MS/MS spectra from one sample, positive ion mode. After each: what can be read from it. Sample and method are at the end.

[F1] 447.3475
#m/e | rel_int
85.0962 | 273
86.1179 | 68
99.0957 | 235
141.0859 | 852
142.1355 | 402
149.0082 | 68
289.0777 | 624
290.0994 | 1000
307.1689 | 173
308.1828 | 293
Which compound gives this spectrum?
Tentative composition C28H47O4+. A better scan would help confirm this. Much of the strong signal is not assigned to this ion. RT 33.7 min.

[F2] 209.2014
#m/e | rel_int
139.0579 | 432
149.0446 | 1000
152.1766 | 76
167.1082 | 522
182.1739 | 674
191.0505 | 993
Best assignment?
Likely siloxane background ion. Confidence 0.95. RT 33.8 min.

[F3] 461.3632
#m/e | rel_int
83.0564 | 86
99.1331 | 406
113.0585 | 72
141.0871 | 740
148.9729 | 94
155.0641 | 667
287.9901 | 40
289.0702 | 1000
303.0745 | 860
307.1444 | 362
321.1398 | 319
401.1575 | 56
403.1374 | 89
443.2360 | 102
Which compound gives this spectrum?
Tentative composition C29H49O4+. This ion alone may not settle the call. Much of the strong signal is not assigned to this ion. RT 33.9 min.

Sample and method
Acquired on: LTQ Velos ETD
Study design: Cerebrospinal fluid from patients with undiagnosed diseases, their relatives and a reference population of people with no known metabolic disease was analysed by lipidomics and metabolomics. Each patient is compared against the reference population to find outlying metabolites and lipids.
Run type: pooled QC
Method: LC-MS/MS lipidomics, positive mode
Study: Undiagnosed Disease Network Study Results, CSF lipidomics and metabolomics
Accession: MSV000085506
